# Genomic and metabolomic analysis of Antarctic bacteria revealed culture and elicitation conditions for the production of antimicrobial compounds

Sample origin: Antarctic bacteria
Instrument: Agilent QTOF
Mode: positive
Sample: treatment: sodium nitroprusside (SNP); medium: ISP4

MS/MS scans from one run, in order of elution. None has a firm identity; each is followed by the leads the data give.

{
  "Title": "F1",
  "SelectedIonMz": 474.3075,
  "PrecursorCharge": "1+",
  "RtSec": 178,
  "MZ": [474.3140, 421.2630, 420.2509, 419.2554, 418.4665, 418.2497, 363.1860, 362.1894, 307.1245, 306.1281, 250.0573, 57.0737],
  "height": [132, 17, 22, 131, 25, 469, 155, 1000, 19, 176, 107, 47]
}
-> Best ion formula, uncertain: C28H45NO3P+.
Candidates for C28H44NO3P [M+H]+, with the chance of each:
CC(C)(C)c1ccc(OP(N)(=O)Oc2ccc(C(C)(C)C)cc2C(C)(C)C)c(C(C)(C)C)c1 (in silico), p=0.13
other, p=0.87

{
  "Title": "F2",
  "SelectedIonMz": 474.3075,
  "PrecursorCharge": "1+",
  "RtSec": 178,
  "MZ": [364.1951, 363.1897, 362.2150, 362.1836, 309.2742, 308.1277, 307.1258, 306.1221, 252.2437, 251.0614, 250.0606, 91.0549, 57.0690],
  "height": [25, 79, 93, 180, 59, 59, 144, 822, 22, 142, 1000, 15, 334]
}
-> Ion C28H45NO3P+, likely [M+H]+ of C28H44NO3P; structure open. Class: Benzene and substituted derivatives.
Candidates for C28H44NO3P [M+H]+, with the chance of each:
CC(C)(C)c1ccc(OP(N)(=O)Oc2ccc(C(C)(C)C)cc2C(C)(C)C)c(C(C)(C)C)c1 (in silico), p=0.18
other, p=0.82

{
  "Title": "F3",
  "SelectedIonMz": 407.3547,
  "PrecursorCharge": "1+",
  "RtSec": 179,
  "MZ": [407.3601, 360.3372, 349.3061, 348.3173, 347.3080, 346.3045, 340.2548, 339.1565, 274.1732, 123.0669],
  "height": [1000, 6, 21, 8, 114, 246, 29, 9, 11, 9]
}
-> Best ion formula, uncertain: C23H48N2NaO2+. Another ion of the same compound would help confirm this.

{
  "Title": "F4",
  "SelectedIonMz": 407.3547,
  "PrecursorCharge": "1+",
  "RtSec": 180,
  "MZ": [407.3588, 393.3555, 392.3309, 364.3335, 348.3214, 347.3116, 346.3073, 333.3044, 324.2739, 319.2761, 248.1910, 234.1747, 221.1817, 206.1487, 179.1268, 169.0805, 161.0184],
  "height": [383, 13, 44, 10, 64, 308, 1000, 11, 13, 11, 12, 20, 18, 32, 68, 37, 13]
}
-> Best ion formula, uncertain: C23H48N2NaO2+. Another ion of the same compound would help confirm this.

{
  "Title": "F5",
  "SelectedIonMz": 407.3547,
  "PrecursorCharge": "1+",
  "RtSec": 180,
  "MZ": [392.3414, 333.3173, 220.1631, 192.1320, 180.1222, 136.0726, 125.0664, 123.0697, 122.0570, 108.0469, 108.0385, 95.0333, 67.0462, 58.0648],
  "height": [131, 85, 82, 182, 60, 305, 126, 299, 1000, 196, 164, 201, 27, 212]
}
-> Best ion formula, uncertain: C23H48N2NaO2+. Another ion of the same compound would help confirm this.

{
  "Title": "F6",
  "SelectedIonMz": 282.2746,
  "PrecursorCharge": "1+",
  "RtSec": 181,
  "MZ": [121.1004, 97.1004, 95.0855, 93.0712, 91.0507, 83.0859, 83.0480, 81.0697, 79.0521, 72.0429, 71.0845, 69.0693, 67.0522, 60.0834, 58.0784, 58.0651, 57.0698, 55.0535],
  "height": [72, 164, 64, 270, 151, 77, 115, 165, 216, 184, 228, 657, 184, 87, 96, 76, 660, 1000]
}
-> By mass alone: 81.0697 C6H9+, 72.0429 C3H6NO+, 71.0845 C5H11+, 69.0693 C5H9+, 58.0651 C3H8N+, 57.0698 C4H9+, 55.0535 C4H7+.

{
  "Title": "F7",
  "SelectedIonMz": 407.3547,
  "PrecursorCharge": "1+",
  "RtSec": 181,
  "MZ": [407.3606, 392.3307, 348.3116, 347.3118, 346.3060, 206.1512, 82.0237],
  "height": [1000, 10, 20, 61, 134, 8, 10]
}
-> Best ion formula, uncertain: C23H48N2NaO2+. Another ion of the same compound would help confirm this.

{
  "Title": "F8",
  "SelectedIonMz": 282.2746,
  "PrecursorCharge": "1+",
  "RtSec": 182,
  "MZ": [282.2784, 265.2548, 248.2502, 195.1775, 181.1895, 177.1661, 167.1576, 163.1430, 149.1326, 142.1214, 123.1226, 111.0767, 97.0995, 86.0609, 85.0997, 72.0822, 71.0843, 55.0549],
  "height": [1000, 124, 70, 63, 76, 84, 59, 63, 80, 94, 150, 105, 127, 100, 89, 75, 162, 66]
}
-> By mass alone: 97.0995 C7H13+, 71.0843 C5H11+, 55.0549 C4H7+.

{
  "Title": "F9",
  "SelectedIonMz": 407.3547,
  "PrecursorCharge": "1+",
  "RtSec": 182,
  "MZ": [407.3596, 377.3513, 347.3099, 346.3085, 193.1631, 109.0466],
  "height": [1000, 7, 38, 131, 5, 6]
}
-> Best ion formula, uncertain: C23H48N2NaO2+. Another ion of the same compound would help confirm this.

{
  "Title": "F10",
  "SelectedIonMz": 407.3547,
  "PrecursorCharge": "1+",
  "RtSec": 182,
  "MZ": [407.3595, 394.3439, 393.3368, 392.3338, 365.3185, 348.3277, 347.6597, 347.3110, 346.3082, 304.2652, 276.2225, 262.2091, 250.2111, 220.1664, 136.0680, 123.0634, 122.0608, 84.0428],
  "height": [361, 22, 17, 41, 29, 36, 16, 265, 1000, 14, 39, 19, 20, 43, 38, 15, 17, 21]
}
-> Best ion formula, uncertain: C23H48N2NaO2+. Another ion of the same compound would help confirm this.

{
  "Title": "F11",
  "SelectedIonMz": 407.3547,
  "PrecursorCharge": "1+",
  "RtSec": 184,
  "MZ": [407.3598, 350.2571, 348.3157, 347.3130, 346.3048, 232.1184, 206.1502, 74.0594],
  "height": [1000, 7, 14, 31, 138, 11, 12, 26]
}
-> Best ion formula, uncertain: C23H48N2NaO2+. Another ion of the same compound would help confirm this.

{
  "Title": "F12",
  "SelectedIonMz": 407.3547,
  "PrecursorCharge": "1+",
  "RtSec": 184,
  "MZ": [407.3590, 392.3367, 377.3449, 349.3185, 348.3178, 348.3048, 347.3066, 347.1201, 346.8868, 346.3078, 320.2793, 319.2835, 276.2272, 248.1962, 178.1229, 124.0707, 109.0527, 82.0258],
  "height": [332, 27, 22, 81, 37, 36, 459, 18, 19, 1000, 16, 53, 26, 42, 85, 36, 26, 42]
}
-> Best ion formula, uncertain: C23H48N2NaO2+. Another ion of the same compound would help confirm this.

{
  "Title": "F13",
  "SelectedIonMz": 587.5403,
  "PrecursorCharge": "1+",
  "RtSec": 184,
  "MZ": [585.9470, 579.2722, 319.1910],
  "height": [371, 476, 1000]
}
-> Best ion formula, uncertain: C36H72N2NaO2+. Another ion of the same compound would help confirm this.

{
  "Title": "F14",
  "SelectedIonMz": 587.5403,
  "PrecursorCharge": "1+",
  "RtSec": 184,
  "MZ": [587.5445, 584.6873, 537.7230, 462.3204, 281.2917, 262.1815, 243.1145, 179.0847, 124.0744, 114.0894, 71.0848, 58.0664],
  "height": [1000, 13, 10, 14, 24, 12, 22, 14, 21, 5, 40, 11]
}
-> Ion C36H72N2NaO2+, likely [M+Na]+ of C36H72N2O2; structure open. Another ion of the same compound would help confirm this.

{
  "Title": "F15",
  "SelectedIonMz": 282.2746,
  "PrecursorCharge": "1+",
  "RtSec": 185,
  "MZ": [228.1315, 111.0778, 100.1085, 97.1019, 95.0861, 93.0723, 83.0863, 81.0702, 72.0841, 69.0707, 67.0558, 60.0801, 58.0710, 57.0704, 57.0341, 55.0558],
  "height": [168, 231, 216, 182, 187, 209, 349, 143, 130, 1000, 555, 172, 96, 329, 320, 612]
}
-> By mass alone: 81.0702 C6H9+, 69.0707 C5H9+, 60.0801 C3H10N+, 57.0704 C4H9+, 57.0341 C3H5O+.
